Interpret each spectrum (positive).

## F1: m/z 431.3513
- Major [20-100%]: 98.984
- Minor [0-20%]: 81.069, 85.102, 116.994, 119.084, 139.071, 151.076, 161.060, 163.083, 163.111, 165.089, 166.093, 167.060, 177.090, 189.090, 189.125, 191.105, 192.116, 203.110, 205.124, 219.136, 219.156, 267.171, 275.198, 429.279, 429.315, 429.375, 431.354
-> Best ion formula, uncertain: C28H47O3+. A better scan would help confirm this. Some main peaks are unassigned, so the spectrum may be mixed. It comes off at 9.2 min.

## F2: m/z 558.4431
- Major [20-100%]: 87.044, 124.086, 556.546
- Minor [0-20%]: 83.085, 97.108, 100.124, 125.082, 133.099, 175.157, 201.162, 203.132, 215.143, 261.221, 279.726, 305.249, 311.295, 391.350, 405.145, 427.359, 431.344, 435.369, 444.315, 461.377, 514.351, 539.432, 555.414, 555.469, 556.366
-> Small ions: 125.082 C5H9N4+, 124.086 C6H10N3+, 87.044 C4H7O2+, 83.085 C6H11+. It comes off at 9.1 min.

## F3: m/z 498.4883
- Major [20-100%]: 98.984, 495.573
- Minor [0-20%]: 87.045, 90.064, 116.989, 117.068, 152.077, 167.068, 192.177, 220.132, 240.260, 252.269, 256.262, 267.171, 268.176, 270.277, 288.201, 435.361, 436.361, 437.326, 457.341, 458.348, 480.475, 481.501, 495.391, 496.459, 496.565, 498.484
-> Best ion formula, uncertain: C31H64NO3+. Some main peaks are unassigned, so the spectrum may be mixed. It comes off at 9.1 min.

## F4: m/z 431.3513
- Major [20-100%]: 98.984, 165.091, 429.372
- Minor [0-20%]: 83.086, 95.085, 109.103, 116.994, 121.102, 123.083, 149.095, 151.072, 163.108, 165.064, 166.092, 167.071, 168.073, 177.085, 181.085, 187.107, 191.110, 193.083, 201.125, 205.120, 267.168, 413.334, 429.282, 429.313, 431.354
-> Best ion formula, uncertain: C28H47O3+. A better scan would help confirm this. Some main peaks are unassigned, so the spectrum may be mixed. It comes off at 9.2 min.

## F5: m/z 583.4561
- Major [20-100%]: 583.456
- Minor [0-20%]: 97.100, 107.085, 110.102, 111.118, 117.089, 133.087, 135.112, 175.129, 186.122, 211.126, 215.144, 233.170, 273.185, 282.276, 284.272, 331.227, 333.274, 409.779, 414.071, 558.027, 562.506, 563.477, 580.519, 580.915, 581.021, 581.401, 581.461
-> Small ions: 135.112 C5H15N2O2+, 107.085 C8H11+, 97.100 C7H13+. It comes off at 9.2 min.

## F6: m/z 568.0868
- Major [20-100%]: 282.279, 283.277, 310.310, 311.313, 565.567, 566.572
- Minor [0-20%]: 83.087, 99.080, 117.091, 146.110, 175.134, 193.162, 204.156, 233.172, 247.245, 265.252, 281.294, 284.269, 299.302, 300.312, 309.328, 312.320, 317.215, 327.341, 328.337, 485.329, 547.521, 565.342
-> Small ions: 117.091 C6H13O2+, 99.080 C6H11O+. It comes off at 9.1 min.

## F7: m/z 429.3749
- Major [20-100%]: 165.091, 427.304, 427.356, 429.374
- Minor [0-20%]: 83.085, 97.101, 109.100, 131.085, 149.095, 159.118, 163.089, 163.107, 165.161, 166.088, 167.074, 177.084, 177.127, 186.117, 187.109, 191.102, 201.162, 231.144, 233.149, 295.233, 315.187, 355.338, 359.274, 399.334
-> Small ions: 163.107 C6H15N2O3+, 131.085 C10H11+, 97.101 C7H13+. It comes off at 9.1 min.

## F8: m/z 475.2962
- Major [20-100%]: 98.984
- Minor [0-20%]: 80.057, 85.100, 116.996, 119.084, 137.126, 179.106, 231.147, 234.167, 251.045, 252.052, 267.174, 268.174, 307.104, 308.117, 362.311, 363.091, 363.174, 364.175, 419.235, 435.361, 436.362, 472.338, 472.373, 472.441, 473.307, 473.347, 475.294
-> Best ion formula, uncertain: C28H44O4P+. A better scan would help confirm this. It comes off at 9.1 min.
Peak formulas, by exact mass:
475.294 C28H44O4P+ precursor
419.235 C24H36O4P+
267.174 C19H23O+
251.045 C12H12O4P+
98.984 H4O4P+

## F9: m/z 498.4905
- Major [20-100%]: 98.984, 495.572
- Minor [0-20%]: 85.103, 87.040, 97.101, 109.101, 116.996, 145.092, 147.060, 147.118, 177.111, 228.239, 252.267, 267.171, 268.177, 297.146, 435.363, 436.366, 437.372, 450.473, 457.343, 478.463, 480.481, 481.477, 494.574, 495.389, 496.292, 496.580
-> Best ion formula, uncertain: C31H64NO3+. Some main peaks are unassigned, so the spectrum may be mixed. It comes off at 9.1 min.

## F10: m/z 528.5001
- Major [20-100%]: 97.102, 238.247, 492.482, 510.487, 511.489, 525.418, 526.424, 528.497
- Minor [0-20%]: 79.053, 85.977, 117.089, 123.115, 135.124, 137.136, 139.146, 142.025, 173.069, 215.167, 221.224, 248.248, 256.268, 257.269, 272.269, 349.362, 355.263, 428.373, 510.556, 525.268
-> The ion is C32H66NO4+. A better scan would help confirm this. It comes off at 9.1 min.

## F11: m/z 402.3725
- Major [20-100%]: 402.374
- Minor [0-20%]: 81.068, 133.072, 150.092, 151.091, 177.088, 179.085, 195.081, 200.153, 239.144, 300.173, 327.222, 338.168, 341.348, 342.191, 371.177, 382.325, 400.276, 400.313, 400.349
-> Best ion formula, uncertain: C27H48NO+. A better scan would help confirm this. It comes off at 9.1 min.

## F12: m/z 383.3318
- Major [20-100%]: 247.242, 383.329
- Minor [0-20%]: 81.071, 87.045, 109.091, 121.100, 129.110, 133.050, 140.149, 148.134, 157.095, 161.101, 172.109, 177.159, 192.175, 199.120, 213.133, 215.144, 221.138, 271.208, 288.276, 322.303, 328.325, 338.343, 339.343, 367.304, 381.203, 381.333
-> Best ion formula, uncertain: C27H43O+. A better scan would help confirm this. It comes off at 9.2 min.

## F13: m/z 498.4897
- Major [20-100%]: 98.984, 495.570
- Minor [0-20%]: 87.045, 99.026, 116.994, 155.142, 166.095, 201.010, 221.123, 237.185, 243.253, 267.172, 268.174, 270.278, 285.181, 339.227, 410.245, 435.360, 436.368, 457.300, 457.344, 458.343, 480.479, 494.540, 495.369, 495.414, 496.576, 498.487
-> Best ion formula, uncertain: C31H64NO3+. A better scan would help confirm this. Some main peaks are unassigned, so the spectrum may be mixed. It comes off at 9.1 min.

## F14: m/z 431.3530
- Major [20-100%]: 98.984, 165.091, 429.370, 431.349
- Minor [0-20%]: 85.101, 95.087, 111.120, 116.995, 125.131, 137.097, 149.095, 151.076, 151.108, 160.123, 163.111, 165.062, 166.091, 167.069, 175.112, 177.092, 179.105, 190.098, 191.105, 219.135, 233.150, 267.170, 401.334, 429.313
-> Best ion formula, uncertain: C28H47O3+. A better scan would help confirm this. Some main peaks are unassigned, so the spectrum may be mixed. It comes off at 9.2 min.

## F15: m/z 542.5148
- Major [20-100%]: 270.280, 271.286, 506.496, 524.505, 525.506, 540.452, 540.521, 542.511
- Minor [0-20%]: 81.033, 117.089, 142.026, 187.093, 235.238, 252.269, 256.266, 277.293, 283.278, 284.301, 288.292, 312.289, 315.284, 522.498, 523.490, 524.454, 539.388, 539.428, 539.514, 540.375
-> Best ion formula, uncertain: C33H68NO4+. It comes off at 9.1 min.

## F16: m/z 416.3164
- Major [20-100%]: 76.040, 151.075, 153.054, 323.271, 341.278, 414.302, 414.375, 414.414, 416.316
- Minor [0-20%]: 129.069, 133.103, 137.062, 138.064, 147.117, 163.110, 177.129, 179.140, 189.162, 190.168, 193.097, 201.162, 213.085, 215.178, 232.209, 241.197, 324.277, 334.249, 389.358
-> Best ion formula, uncertain: C26H42NO3+. It comes off at 9.2 min.

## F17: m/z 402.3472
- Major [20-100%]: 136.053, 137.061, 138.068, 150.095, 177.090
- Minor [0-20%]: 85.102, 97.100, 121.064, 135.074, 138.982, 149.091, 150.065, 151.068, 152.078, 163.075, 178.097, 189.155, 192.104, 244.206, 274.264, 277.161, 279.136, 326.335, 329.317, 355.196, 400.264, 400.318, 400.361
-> Small ions: 149.091 C5H13N2O3+, 97.100 C7H13+. It comes off at 9.1 min.

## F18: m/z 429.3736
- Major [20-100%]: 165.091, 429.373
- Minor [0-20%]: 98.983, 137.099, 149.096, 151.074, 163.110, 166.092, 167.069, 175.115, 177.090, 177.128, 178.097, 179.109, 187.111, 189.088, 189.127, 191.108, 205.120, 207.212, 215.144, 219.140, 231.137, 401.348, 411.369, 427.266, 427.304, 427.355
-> Best ion formula, uncertain: C29H49O2+. It comes off at 9.1 min.
Peak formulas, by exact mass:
429.373 C29H49O2+ precursor
231.137 C15H19O2+
189.127 C13H17O+
187.111 C13H15O+
177.128 C12H17O+
177.090 C11H13O2+
165.091 C10H13O2+
149.096 C10H13O+

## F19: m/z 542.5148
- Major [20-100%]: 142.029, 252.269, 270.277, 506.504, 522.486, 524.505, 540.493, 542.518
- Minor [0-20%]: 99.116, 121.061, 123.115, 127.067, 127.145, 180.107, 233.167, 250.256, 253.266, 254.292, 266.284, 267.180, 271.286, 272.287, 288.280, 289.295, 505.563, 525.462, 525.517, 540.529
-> Mass differences fit H2O to 524.505. Small ions: 99.116 C7H15+. It comes off at 9.2 min.

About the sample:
Organism or sample type: Homo sapiens
Acquired on: maXis impact HD
Study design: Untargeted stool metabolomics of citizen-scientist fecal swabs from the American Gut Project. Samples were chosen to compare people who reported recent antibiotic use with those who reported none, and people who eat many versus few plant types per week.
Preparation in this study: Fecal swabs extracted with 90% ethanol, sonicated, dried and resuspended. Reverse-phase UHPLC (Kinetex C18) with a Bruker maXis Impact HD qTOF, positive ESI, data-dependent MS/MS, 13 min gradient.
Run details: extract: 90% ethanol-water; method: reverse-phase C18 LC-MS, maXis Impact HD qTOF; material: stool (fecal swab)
Title: American Gut Phase 1 - Metabolomics
